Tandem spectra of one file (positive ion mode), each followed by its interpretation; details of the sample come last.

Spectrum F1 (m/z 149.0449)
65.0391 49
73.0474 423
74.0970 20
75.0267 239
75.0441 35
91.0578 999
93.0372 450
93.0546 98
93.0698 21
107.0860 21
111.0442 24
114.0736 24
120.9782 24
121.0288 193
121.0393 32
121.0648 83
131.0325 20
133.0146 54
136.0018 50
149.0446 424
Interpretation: By mass alone: 93.0546 C3H9O3+. Observed at 13 s.

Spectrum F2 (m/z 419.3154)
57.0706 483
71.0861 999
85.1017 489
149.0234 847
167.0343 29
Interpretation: Candidate ion formulas, none certain: C26H43O4+ 0.90. The first would be C26H42O4 as [M+H]+. Under C26H43O4+: fragments: 149.0234 C8H5O3+, 85.1017 C6H13+, 71.0861 C5H11+, 57.0706 C4H9+. Observed at 9 s.

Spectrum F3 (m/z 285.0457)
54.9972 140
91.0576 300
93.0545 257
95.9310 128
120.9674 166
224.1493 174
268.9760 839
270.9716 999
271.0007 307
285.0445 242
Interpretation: Reads as inorganic or metal-containing ion. Observed at 11 s.

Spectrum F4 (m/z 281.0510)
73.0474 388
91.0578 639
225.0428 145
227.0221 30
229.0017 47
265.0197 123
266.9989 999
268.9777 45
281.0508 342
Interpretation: Reads as siloxane background ion. Observed at 14 s.

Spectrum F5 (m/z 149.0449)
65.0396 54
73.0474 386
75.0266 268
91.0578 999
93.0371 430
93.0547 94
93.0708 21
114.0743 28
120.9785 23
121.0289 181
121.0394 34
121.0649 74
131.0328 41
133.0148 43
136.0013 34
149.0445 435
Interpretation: By mass alone: 93.0547 C3H9O3+. Observed at 8 s.

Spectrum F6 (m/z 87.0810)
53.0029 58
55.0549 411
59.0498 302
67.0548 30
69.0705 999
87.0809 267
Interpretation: Precursor loses H2O to 69.0705, C2H4 to 59.0498, CH4O to 55.0549. By mass alone: 69.0705 C5H9+. Observed at 14 s.

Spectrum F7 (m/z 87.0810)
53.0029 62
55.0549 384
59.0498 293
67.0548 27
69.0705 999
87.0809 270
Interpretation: Ion C5H11O+, likely [M+H]+ of C5H10O; structure open. Observed at 8 s.
Fragment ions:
  m/z 55.0549 C4H7+ (CH4O lost)
  m/z 59.0498 C3H7O+ (C2H4 lost)
  m/z 69.0705 C5H9+ (H2O lost)
  m/z 87.0809 C5H11O+ precursor
Candidates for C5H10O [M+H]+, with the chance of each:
  Pentanal, CCCCC=O (0.28)
  Cyclopentanol, OC1CCCC1 (0.06)
  1-Penten-3-ol, C=CC(O)CC (0.05)
  Tetrahydropyran, C1CCOCC1 (0.05)
  other (0.56)

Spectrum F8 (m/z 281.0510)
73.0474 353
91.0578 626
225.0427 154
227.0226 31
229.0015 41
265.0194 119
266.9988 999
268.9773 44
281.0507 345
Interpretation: Reads as siloxane background ion. Observed at 8 s.

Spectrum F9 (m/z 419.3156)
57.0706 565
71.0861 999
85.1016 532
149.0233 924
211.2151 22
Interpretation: By mass alone: 149.0233 C8H5O3+, 85.1016 C6H13+, 71.0861 C5H11+. Often a marker: 149.0233 (phthalate); isomers are possible. Observed at 14 s.

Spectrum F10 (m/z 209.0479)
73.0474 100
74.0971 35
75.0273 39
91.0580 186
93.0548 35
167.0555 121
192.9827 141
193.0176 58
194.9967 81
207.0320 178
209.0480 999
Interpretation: Reads as metal adduct ion. Observed at 14 s.

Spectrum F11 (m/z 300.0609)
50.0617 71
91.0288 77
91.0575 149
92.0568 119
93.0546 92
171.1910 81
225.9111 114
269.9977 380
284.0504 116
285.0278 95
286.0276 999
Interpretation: By mass alone: 93.0546 C3H9O3+, 91.0288 C5H3N2+. Observed at 8 s.

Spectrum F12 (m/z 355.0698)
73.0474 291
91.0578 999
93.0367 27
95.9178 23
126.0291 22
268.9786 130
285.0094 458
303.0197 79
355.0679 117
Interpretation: Reads as siloxane background ion. Observed at 12 s.

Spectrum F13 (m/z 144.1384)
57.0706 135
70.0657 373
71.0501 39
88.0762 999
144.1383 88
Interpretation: [M+H]+ of C8H17NO; probably Valnoctamide, CCC(C)C(CC)C(N)=O or a near isomer. Observed at 10 s.
Fragment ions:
  m/z 57.0706 C4H9+ (C4H9NO lost)
  m/z 70.0657 C4H8N+ (C4H10O lost)
  m/z 88.0762 C4H10NO+ (C4H8 lost)
  m/z 144.1383 C8H18NO+ precursor
Candidates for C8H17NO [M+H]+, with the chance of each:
  Valnoctamide, CCC(C)C(CC)C(N)=O (0.31)
  1-tert-butylpyrrolidin-3-ol, CC(C)(C)N1CCC(O)C1 (0.04)
  other (0.65)

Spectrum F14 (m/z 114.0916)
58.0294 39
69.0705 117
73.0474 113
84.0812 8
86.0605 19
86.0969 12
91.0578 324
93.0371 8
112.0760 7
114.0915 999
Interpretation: Ion C6H12NO+, likely [M+H]+ of C6H11NO; structure open. Observed at 13 s.

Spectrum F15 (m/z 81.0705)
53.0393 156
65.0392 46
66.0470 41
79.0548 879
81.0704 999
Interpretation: Precursor loses C2H4 to 53.0393. By mass alone: 79.0548 C6H7+, 65.0392 C5H5+. Observed at 9 s.

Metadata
Sample origin: Escherichia coli
Mass spectrometer: Q Exactive HF
Preparation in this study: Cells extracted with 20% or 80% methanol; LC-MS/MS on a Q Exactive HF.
Run details: genotype: cutA deletion; extract: 20% methanol
Study: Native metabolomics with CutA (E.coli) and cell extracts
